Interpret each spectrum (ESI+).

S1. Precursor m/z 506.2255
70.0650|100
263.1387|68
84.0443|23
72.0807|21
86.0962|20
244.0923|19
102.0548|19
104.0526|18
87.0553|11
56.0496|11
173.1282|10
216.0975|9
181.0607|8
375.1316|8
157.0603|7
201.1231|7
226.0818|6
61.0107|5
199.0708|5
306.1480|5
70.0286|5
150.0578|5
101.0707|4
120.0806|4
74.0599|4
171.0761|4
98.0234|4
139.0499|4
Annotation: Fragments with one fitting formula: 173.1282 C8H17N2O2+, 157.0603 C6H9N2O3+, 102.0548 C4H8NO2+, 87.0553 C3H7N2O+, 86.0962 C5H12N+, 84.0443 C4H6NO+, 72.0807 C4H10N+, 70.0650 C4H8N+, 56.0496 C3H6N+. Commonly read as 86.0962 (leucine or isoleucine immonium), 84.0443 (glutamate or glutamine fragment), 70.0650 (proline immonium), though other structures fit. Retention time: 3.9 min.

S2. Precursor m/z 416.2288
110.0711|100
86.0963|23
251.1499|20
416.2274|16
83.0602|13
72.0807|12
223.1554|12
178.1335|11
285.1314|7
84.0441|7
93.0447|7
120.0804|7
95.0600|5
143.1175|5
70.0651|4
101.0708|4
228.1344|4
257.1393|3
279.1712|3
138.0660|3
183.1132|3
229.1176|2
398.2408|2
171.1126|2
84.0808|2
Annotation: [M+H]+ of C21H29N5O4; a weak lead is CC(C)CC(NC(=O)C(N)Cc1cnc[nH]1)C(=O)NC(Cc1ccccc1)C(=O)O or something close to it. Estimated probability 0.52. Retention time: 3.9 min.
Assigned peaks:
  m/z 416.2274 C21H30N5O4+ precursor
  m/z 251.1499 C12H19N4O2+
  m/z 223.1554 C11H19N4O+
  m/z 178.1335 C10H16N3+
  m/z 143.1175 C7H15N2O+
  m/z 120.0804 C8H10N+
  m/z 110.0711 C5H8N3+
  m/z 101.0708 C4H9N2O+
  m/z 95.0600 C5H7N2+
  m/z 93.0447 C5H5N2+
  m/z 86.0963 C5H12N+
  m/z 84.0441 C4H6NO+
  m/z 83.0602 C4H7N2+
  m/z 72.0807 C4H10N+
  m/z 70.0651 C4H8N+

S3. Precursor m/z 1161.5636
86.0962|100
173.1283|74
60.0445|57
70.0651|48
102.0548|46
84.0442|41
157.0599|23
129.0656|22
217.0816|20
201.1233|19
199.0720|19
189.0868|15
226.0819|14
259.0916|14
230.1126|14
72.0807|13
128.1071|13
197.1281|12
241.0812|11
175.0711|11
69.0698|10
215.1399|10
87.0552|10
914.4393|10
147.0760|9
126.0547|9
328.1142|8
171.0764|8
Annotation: Fragments with one fitting formula: 173.1283 C8H17N2O2+, 171.0764 C7H11N2O3+, 157.0599 C6H9N2O3+, 147.0760 C5H11N2O3+, 129.0656 C5H9N2O2+, 128.1071 C7H14NO+, 126.0547 C6H8NO2+, 102.0548 C4H8NO2+, 87.0552 C3H7N2O+, 86.0962 C5H12N+, 84.0442 C4H6NO+, 72.0807 C4H10N+, 70.0651 C4H8N+, 69.0698 C5H9+, 60.0445 C2H6NO+. Commonly read as 86.0962 (leucine or isoleucine immonium), 84.0442 (glutamate or glutamine fragment), 70.0651 (proline immonium), though other structures fit. Retention time: 3.9 min.

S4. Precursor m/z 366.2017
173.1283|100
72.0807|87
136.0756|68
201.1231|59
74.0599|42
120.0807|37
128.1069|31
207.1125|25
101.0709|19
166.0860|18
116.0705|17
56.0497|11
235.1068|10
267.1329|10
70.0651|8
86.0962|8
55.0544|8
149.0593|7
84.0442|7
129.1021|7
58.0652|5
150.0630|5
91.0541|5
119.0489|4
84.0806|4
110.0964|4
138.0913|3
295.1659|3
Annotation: [M+H]+ of C18H27N3O5; a weak lead is Thr-Val-Phe, CC(C)C(NC(=O)C(N)C(C)O)C(=O)NC(Cc1ccccc1)C(=O)O or something close to it. Class: Polypeptides. Estimated probability 0.58. Retention time: 3.9 min.
Candidates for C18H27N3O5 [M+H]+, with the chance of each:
  58% Thr-Val-Phe, CC(C)C(NC(=O)C(N)C(C)O)C(=O)NC(Cc1ccccc1)C(=O)O
  3% Val-Thr-Phe, CC(C)C(N)C(=O)NC(C(=O)NC(Cc1ccccc1)C(=O)O)C(C)O
  39% not listed
Assigned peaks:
  m/z 267.1329 C13H19N2O4+ (C5H9NO lost)
  m/z 235.1068 C12H15N2O3+
  m/z 207.1125 C11H15N2O2+
  m/z 201.1231 C9H17N2O3+
  m/z 173.1283 C8H17N2O2+
  m/z 166.0860 C9H12NO2+
  m/z 149.0593 C9H9O2+
  m/z 136.0756 C8H10NO+
  m/z 129.1021 C6H13N2O+
  m/z 128.1069 C7H14NO+
  m/z 120.0807 C8H10N+
  m/z 119.0489 C8H7O+
  m/z 116.0705 C5H10NO2+
  m/z 101.0709 C4H9N2O+
  m/z 91.0541 C7H7+
  m/z 86.0962 C5H12N+
  m/z 84.0806 C5H10N+
  m/z 84.0442 C4H6NO+
  m/z 74.0599 C3H8NO+
  m/z 72.0807 C4H10N+
  m/z 70.0651 C4H8N+
  m/z 58.0652 C3H8N+
  m/z 56.0497 C3H6N+
  m/z 55.0544 C4H7+

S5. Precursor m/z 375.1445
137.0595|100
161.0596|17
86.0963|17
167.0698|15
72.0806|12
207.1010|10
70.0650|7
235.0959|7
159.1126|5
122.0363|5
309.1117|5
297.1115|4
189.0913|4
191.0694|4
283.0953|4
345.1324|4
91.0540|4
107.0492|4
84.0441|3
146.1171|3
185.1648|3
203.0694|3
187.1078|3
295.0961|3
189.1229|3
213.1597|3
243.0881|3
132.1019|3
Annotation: Fragments with one fitting formula: 159.1126 C7H15N2O2+, 86.0963 C5H12N+, 72.0806 C4H10N+, 70.0650 C4H8N+. Commonly read as 86.0963 (leucine or isoleucine immonium), though other structures fit. Retention time: 3.9 min.

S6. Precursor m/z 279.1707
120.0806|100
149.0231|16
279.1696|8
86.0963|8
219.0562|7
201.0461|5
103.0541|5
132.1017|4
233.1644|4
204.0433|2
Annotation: [M+H]+ of C15H22N2O3; a weak lead is H-Ile-Phe, CCC(C)C(N)C(=O)NC(Cc1ccccc1)C(=O)O or something close to it. Class: Carboxylic acids and derivatives. Estimated probability 0.62. Retention time: 3.9 min.
Candidates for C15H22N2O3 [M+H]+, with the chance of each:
  12% H-Leu-Phe-OH, CC(C)CC(N)C(=O)NC(Cc1ccccc1)C(=O)O
  6% H-Phe-Leu-OH, CC(C)CC(NC(=O)C(N)Cc1ccccc1)C(=O)O
  5% H-Ile-Phe, CCC(C)C(N)C(=O)NC(Cc1ccccc1)C(=O)O
  3% Phenylalanylisoleucine, CCC(C)C(NC(=O)C(N)Cc1ccccc1)C(=O)O
  74% not listed
Assigned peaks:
  m/z 279.1696 C15H23N2O3+ precursor
  m/z 149.0231 C8H5O3+
  m/z 120.0806 C8H10N+
  m/z 103.0541 C8H7+
  m/z 86.0963 C5H12N+

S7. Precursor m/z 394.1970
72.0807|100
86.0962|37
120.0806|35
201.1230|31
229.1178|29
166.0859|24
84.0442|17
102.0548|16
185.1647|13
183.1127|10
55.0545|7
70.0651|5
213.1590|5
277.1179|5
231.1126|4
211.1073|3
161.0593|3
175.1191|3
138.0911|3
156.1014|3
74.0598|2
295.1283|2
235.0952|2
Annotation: [M+H]+ of C19H27N3O6; probably Val-Glu-Phe, CC(C)C(N)C(=O)NC(CCC(=O)O)C(=O)NC(Cc1ccccc1)C(=O)O or a near isomer. Class: Carboxylic acids and derivatives. Estimated probability 0.70. Retention time: 3.9 min.
Candidates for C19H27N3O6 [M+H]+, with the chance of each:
  70% Val-Glu-Phe, CC(C)C(N)C(=O)NC(CCC(=O)O)C(=O)NC(Cc1ccccc1)C(=O)O
  30% not listed
Assigned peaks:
  m/z 277.1179 C14H17N2O4+
  m/z 231.1126 C13H15N2O2+
  m/z 229.1178 C10H17N2O4+
  m/z 213.1590 C11H21N2O2+
  m/z 201.1230 C9H17N2O3+
  m/z 185.1647 C10H21N2O+
  m/z 183.1127 C9H15N2O2+
  m/z 166.0859 C9H12NO2+
  m/z 120.0806 C8H10N+
  m/z 102.0548 C4H8NO2+
  m/z 86.0962 C5H12N+
  m/z 84.0442 C4H6NO+
  m/z 72.0807 C4H10N+
  m/z 70.0651 C4H8N+
  m/z 55.0545 C4H7+

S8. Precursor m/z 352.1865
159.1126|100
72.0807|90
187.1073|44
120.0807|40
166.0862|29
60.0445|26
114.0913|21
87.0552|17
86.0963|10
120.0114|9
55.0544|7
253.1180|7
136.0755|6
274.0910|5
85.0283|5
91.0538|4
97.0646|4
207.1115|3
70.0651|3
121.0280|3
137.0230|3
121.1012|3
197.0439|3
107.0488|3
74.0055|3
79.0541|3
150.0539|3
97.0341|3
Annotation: [M+H]+ of C17H25N3O5; a weak lead is Val-Ser-Phe, CC(C)C(N)C(=O)NC(CO)C(=O)NC(Cc1ccccc1)C(=O)O or something close to it. Class: Polypeptides. Estimated probability 0.67. Retention time: 4.0 min.
Candidates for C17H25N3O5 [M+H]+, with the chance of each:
  67% Val-Ser-Phe, CC(C)C(N)C(=O)NC(CO)C(=O)NC(Cc1ccccc1)C(=O)O
  4% Ser-Val-Phe, CC(C)C(NC(=O)C(N)CO)C(=O)NC(Cc1ccccc1)C(=O)O
  29% not listed
Assigned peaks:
  m/z 253.1180 C12H17N2O4+ (C5H9NO lost)
  m/z 187.1073 C8H15N2O3+
  m/z 166.0862 C9H12NO2+
  m/z 159.1126 C7H15N2O2+
  m/z 136.0755 C8H10NO+
  m/z 120.0807 C8H10N+
  m/z 114.0913 C6H12NO+
  m/z 87.0552 C3H7N2O+
  m/z 86.0963 C5H12N+
  m/z 85.0283 C4H5O2+
  m/z 72.0807 C4H10N+
  m/z 60.0445 C2H6NO+
  m/z 55.0544 C4H7+

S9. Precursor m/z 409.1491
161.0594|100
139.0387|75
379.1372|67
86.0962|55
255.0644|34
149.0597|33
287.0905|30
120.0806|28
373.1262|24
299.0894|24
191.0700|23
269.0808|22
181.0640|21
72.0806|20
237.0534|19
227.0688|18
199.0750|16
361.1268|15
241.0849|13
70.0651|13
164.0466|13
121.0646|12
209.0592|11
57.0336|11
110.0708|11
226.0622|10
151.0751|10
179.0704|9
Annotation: Mass differences fit CH2O to 379.1372. Fragments with one fitting formula: 139.0387 C7H7O3+, 121.0646 C8H9O+, 120.0806 C8H10N+, 110.0708 C5H8N3+, 86.0962 C5H12N+, 72.0806 C4H10N+, 70.0651 C4H8N+, 57.0336 C3H5O+. Commonly read as 120.0806 (phenylalanine immonium), 86.0962 (leucine or isoleucine immonium), though other structures fit. Retention time: 4.0 min.

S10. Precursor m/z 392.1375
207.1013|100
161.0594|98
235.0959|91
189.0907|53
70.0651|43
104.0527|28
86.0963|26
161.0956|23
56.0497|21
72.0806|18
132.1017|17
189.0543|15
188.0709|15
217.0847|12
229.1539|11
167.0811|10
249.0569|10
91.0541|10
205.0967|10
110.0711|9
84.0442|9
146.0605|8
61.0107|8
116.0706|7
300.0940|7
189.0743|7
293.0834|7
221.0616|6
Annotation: Ion formula probably C16H26NO8S+. Estimated probability 0.69. Retention time: 4.0 min.
Assigned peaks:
  m/z 293.0834 C15H17O4S+ (CH9NO4 lost)
  m/z 249.0569 C13H13O3S+
  m/z 235.0959 C13H15O4+
  m/z 217.0847 C13H13O3+
  m/z 207.1013 C12H15O3+
  m/z 189.0907 C12H13O2+
  m/z 189.0543 C11H9O3+
  m/z 188.0709 C11H10NO2+
  m/z 161.0956 C11H13O+
  m/z 161.0594 C10H9O2+
  m/z 91.0541 C7H7+
  m/z 61.0107 C2H5S+

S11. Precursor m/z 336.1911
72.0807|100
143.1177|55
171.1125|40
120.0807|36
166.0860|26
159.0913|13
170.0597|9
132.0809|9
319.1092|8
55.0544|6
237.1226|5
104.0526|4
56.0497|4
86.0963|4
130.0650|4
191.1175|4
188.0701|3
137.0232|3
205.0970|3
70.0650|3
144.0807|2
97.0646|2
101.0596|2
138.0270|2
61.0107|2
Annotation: Ion C17H26N3O4+, likely [M+H]+ of C17H25N3O4; structure open. Class: Polypeptides. Estimated probability 0.94. Retention time: 4.0 min.
Candidates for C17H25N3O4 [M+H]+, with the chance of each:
  24% Ala-Val-Phe, CC(N)C(=O)NC(C(=O)NC(Cc1ccccc1)C(=O)O)C(C)C
  22% Val-Ala-Phe, CC(NC(=O)C(N)C(C)C)C(=O)NC(Cc1ccccc1)C(=O)O
  54% not listed
Assigned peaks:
  m/z 237.1226 C12H17N2O3+ (C5H9NO lost)
  m/z 171.1125 C8H15N2O2+
  m/z 170.0597 C11H8NO+
  m/z 166.0860 C9H12NO2+
  m/z 159.0913 C10H11N2+
  m/z 143.1177 C7H15N2O+
  m/z 132.0809 C9H10N+
  m/z 120.0807 C8H10N+
  m/z 86.0963 C5H12N+
  m/z 72.0807 C4H10N+
  m/z 56.0497 C3H6N+
  m/z 55.0544 C4H7+

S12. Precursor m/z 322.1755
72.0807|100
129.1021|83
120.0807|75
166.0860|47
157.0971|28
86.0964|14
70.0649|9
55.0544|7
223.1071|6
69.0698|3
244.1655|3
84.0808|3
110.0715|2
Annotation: [M+H]+ of C16H23N3O4; a weak lead is Val-Gly-Phe, CC(C)C(N)C(=O)NCC(=O)NC(Cc1ccccc1)C(=O)O or something close to it. Class: Polypeptides. Estimated probability 0.68. Retention time: 4.0 min.
Candidates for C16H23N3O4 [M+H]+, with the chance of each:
  68% Val-Gly-Phe, CC(C)C(N)C(=O)NCC(=O)NC(Cc1ccccc1)C(=O)O
  32% not listed
Assigned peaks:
  m/z 223.1071 C11H15N2O3+ (C5H9NO lost)
  m/z 166.0860 C9H12NO2+
  m/z 157.0971 C7H13N2O2+
  m/z 129.1021 C6H13N2O+
  m/z 120.0807 C8H10N+
  m/z 86.0964 C5H12N+
  m/z 72.0807 C4H10N+
  m/z 70.0649 C4H8N+
  m/z 55.0544 C4H7+

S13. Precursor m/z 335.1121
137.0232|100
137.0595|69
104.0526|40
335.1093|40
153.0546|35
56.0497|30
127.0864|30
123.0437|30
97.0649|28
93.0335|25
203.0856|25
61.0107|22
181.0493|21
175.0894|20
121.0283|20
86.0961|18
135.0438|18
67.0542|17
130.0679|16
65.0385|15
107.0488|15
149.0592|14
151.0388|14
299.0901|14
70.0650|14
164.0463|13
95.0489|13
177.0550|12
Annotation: Mass differences fit 2 H2O to 299.0901. Fragments with one fitting formula: 153.0546 C8H9O3+, 127.0864 C6H11N2O+, 123.0437 C7H7O2+, 107.0488 C7H7O+, 97.0649 C6H9O+, 95.0489 C6H7O+, 93.0335 C6H5O+, 86.0961 C5H12N+, 70.0650 C4H8N+, 67.0542 C5H7+, 65.0385 C5H5+, 56.0497 C3H6N+. Commonly read as 86.0961 (leucine or isoleucine immonium), though other structures fit. Retention time: 4.0 min.

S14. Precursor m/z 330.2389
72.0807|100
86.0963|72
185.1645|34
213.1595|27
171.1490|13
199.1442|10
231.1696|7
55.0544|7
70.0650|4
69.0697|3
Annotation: [M+H]+ of C16H31N3O4; a weak lead is Val-Val-Ile, CCC(C)C(NC(=O)C(NC(=O)C(N)C(C)C)C(C)C)C(=O)O or something close to it. Estimated probability 0.53. Retention time: 4.0 min.
Candidates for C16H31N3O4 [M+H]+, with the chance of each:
  21% Val-Val-Ile, CCC(C)C(NC(=O)C(NC(=O)C(N)C(C)C)C(C)C)C(=O)O
  13% Val-Ile-Val, CCC(C)C(NC(=O)C(N)C(C)C)C(=O)NC(C(=O)O)C(C)C
  66% not listed
Assigned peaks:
  m/z 231.1696 C11H23N2O3+ (C5H9NO lost)
  m/z 213.1595 C11H21N2O2+
  m/z 199.1442 C10H19N2O2+
  m/z 185.1645 C10H21N2O+
  m/z 171.1490 C9H19N2O+
  m/z 86.0963 C5H12N+
  m/z 72.0807 C4H10N+
  m/z 70.0650 C4H8N+
  m/z 55.0544 C4H7+

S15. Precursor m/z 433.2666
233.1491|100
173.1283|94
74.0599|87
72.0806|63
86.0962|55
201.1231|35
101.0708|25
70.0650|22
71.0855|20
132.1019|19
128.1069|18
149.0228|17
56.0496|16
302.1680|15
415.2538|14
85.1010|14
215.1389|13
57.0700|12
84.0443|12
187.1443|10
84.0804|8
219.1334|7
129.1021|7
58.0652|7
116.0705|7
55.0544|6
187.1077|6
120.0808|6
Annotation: Ion C19H37N4O7+, likely [M+H]+ of C19H36N4O7; structure open. Estimated probability 0.83. Retention time: 4.0 min.
Assigned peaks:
  m/z 415.2538 C19H35N4O6+ (H2O lost)
  m/z 233.1491 C10H21N2O4+
  m/z 219.1334 C9H19N2O4+
  m/z 215.1389 C10H19N2O3+
  m/z 201.1231 C9H17N2O3+
  m/z 187.1443 C9H19N2O2+
  m/z 187.1077 C8H15N2O3+
  m/z 173.1283 C8H17N2O2+
  m/z 149.0228 C8H5O3+
  m/z 132.1019 C6H14NO2+
  m/z 129.1021 C6H13N2O+
  m/z 128.1069 C7H14NO+
  m/z 120.0808 C8H10N+
  m/z 116.0705 C5H10NO2+
  m/z 101.0708 C4H9N2O+
  m/z 86.0962 C5H12N+
  m/z 85.1010 C6H13+
  m/z 84.0804 C5H10N+
  m/z 84.0443 C4H6NO+
  m/z 74.0599 C3H8NO+
  m/z 72.0806 C4H10N+
  m/z 71.0855 C5H11+
  m/z 70.0650 C4H8N+
  m/z 58.0652 C3H8N+
  m/z 57.0700 C4H9+
  m/z 56.0496 C3H6N+
  m/z 55.0544 C4H7+

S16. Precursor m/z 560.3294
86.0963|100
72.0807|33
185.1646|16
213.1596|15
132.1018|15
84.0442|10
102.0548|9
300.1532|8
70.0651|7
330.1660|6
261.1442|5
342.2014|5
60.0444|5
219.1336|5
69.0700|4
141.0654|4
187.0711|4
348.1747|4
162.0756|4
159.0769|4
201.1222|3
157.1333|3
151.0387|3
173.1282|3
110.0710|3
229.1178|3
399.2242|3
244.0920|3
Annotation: Ion C25H46N5O9+, likely [M+H]+ of C25H45N5O9; structure open. Class: Carboxylic acids and derivatives. Estimated probability 0.90. Retention time: 4.0 min.
Assigned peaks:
  m/z 348.1747 C14H26N3O7+
  m/z 342.2014 C16H28N3O5+
  m/z 330.1660 C14H24N3O6+
  m/z 261.1442 C11H21N2O5+
  m/z 219.1336 C9H19N2O4+
  m/z 213.1596 C11H21N2O2+
  m/z 187.0711 C7H11N2O4+
  m/z 185.1646 C10H21N2O+
  m/z 162.0756 C6H12NO4+
  m/z 141.0654 C6H9N2O2+
  m/z 132.1018 C6H14NO2+
  m/z 102.0548 C4H8NO2+
  m/z 86.0963 C5H12N+
  m/z 84.0442 C4H6NO+
  m/z 72.0807 C4H10N+
  m/z 70.0651 C4H8N+
  m/z 69.0700 C5H9+
  m/z 60.0444 C2H6NO+

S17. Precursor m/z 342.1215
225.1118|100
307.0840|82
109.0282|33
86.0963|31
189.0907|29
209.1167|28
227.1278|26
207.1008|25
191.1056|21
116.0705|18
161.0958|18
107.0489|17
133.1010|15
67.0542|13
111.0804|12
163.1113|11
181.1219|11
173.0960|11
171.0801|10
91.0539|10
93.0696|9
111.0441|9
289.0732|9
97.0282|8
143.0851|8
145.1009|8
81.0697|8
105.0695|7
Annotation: Ion formula probably C12H24NO8S+. Estimated probability 0.59. Retention time: 4.0 min.
Assigned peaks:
  m/z 307.0840 C12H19O7S+ (H2O + NH3 lost)
  m/z 289.0732 C12H17O6S+ (2 H2O + NH3 lost)
  m/z 181.1219 C11H17O2+
  m/z 173.0960 C12H13O+
  m/z 171.0801 C12H11O+
  m/z 163.1113 C11H15O+
  m/z 161.0958 C11H13O+
  m/z 145.1009 C11H13+
  m/z 143.0851 C11H11+
  m/z 133.1010 C10H13+
  m/z 111.0804 C7H11O+
  m/z 111.0441 C6H7O2+
  m/z 109.0282 C6H5O2+
  m/z 107.0489 C7H7O+
  m/z 105.0695 C8H9+
  m/z 97.0282 C5H5O2+
  m/z 93.0696 C7H9+
  m/z 91.0539 C7H7+
  m/z 81.0697 C6H9+
  m/z 67.0542 C5H7+

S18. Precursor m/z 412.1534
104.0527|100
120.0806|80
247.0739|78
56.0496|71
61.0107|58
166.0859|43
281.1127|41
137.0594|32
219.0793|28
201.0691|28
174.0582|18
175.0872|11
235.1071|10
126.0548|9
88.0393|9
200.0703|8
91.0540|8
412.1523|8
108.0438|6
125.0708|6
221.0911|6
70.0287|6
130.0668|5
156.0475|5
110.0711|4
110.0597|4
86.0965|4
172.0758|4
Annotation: [M+H]+ of C18H25N3O6S; probably Met-Asp-Phe, CSCCC(N)C(=O)NC(CC(=O)O)C(=O)NC(Cc1ccccc1)C(=O)O or a near isomer. Estimated probability 0.73. Retention time: 4.0 min.
Candidates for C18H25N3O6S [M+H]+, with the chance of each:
  73% Met-Asp-Phe, CSCCC(N)C(=O)NC(CC(=O)O)C(=O)NC(Cc1ccccc1)C(=O)O
  27% not listed
Assigned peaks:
  m/z 412.1523 C18H26N3O6S+ precursor
  m/z 281.1127 C13H17N2O5+
  m/z 247.0739 C9H15N2O4S+
  m/z 235.1071 C12H15N2O3+
  m/z 221.0911 C11H13N2O3+
  m/z 175.0872 C10H11N2O+
  m/z 174.0582 C7H12NO2S+
  m/z 172.0758 C11H10NO+
  m/z 166.0859 C9H12NO2+
  m/z 156.0475 C7H10NOS+
  m/z 137.0594 C8H9O2+
  m/z 126.0548 C6H8NO2+
  m/z 125.0708 C6H9N2O+
  m/z 120.0806 C8H10N+
  m/z 110.0711 C5H8N3+
  m/z 110.0597 C6H8NO+
  m/z 108.0438 C6H6NO+
  m/z 104.0527 C4H10NS+
  m/z 91.0540 C7H7+
  m/z 88.0393 C3H6NO2+
  m/z 86.0965 C5H12N+
  m/z 70.0287 C3H4NO+
  m/z 61.0107 C2H5S+
  m/z 56.0496 C3H6N+

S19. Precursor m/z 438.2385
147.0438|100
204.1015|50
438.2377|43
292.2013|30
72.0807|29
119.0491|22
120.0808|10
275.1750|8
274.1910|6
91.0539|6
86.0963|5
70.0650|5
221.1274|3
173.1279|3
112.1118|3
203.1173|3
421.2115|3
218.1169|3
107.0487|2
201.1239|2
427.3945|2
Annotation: [M+H]+ of C25H31N3O4; best candidate, uncertain: Dicoumaroyl Spermidine, O=C(C=Cc1ccc(O)cc1)NCCCCNCCCNC(=O)C=Cc1ccc(O)cc1. Estimated probability 0.53. Retention time: 4.1 min.
Candidates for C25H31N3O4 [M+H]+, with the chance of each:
  53% Dicoumaroyl Spermidine, O=C(C=Cc1ccc(O)cc1)NCCCCNCCCNC(=O)C=Cc1ccc(O)cc1
  9% O=C1CC(c2ccc(O)cc2)NCCCN(C(=O)C=Cc2ccc(O)cc2)CCCCN1
  3% O=C1CC(c2ccc(O)cc2)NCCCCN(C(=O)C=Cc2ccc(O)cc2)CCCN1 (in silico)
  35% not listed
Assigned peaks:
  m/z 438.2377 C25H32N3O4+ precursor
  m/z 292.2013 C16H26N3O2+
  m/z 275.1750 C16H23N2O2+
  m/z 274.1910 C16H24N3O+
  m/z 204.1015 C12H14NO2+
  m/z 147.0438 C9H7O2+
  m/z 120.0808 C8H10N+
  m/z 119.0491 C8H7O+
  m/z 91.0539 C7H7+
  m/z 86.0963 C5H12N+
  m/z 72.0807 C4H10N+
  m/z 70.0650 C4H8N+

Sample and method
Sample origin: Mus musculus
MS platform: Q Exactive
Dataset: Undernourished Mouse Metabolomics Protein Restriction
